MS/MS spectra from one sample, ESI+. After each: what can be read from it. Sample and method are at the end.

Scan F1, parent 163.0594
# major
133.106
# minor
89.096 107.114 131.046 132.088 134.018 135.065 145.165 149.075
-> Ion formula probably C6H11O5+. This scan alone may not settle the call. Some main peaks are unassigned, so the spectrum may be mixed. RT 639 s.

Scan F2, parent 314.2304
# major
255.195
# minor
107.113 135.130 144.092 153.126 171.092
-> Ion formula probably C17H32NO4+. This scan alone may not settle the call. RT 639 s.
Assigned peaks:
- m/z 255.195 C15H27O3+ (C2H5NO lost)

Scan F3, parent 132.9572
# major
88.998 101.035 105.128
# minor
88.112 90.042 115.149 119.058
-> Reads as inorganic or metal-containing ion. This scan alone may not settle the call. RT 639 s.

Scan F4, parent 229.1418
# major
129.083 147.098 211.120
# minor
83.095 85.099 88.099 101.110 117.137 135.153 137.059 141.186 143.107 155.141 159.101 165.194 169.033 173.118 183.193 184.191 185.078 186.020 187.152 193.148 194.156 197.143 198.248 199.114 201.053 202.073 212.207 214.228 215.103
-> Ion formula probably C12H21O4+. This scan alone may not settle the call. Some main peaks are unassigned, so the spectrum may be mixed. RT 639 s.

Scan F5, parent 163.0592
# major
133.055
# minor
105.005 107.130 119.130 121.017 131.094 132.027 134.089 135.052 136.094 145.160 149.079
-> Ion formula probably C6H11O5+. This scan alone may not settle the call. Some main peaks are unassigned, so the spectrum may be mixed. RT 640 s.

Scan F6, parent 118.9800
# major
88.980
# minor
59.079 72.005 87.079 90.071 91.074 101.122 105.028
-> Reads as inorganic or metal-containing ion. This scan alone may not settle the call. RT 640 s.

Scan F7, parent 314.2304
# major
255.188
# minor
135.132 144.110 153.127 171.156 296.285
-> Ion formula probably C17H32NO4+. This scan alone may not settle the call. Some main peaks are unassigned, so the spectrum may be mixed. RT 640 s.

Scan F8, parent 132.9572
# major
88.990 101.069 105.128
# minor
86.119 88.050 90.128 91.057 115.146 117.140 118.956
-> Reads as inorganic or metal-containing ion. This scan alone may not settle the call. RT 640 s.

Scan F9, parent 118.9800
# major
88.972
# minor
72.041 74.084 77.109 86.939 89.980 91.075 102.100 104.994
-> Reads as inorganic or metal-containing ion. This scan alone may not settle the call. RT 640 s.

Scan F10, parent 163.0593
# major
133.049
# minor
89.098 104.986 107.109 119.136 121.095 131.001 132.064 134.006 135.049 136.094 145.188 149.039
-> Ion formula probably C6H11O5+. This scan alone may not settle the call. RT 640 s.
Assigned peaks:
- m/z 133.049 C5H9O4+ (CH2O lost)

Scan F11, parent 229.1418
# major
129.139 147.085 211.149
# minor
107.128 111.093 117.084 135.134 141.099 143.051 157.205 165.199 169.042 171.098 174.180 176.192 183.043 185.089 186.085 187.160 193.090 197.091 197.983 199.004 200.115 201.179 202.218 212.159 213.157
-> Ion formula probably C12H21O4+. This scan alone may not settle the call. Some main peaks are unassigned, so the spectrum may be mixed. RT 641 s.

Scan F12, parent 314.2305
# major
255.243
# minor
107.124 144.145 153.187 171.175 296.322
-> Ion formula probably C17H32NO4+. This scan alone may not settle the call. Some main peaks are unassigned, so the spectrum may be mixed. RT 641 s.

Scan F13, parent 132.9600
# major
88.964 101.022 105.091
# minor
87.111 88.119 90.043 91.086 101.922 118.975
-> Reads as inorganic or metal-containing ion. This scan alone may not settle the call. RT 641 s.

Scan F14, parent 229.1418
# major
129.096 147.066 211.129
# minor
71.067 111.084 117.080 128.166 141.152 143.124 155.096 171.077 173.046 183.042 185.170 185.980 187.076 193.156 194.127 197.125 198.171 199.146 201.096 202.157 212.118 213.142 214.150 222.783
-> Ion formula probably C12H21O4+. This scan alone may not settle the call. RT 641 s.

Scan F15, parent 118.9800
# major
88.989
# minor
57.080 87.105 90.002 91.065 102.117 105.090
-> Reads as inorganic or metal-containing ion. This scan alone may not settle the call. RT 641 s.

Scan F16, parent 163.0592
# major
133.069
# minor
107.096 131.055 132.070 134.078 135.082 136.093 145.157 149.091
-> Ion formula probably C6H11O5+. This scan alone may not settle the call. Some main peaks are unassigned, so the spectrum may be mixed. RT 641 s.

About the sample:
Organism: Homo sapiens
Mass spectrometer: LTQ Orbitrap Velos (Thermo Scientific)
Study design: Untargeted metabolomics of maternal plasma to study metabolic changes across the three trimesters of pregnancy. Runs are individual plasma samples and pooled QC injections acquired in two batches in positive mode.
Material: maternal plasma
Title: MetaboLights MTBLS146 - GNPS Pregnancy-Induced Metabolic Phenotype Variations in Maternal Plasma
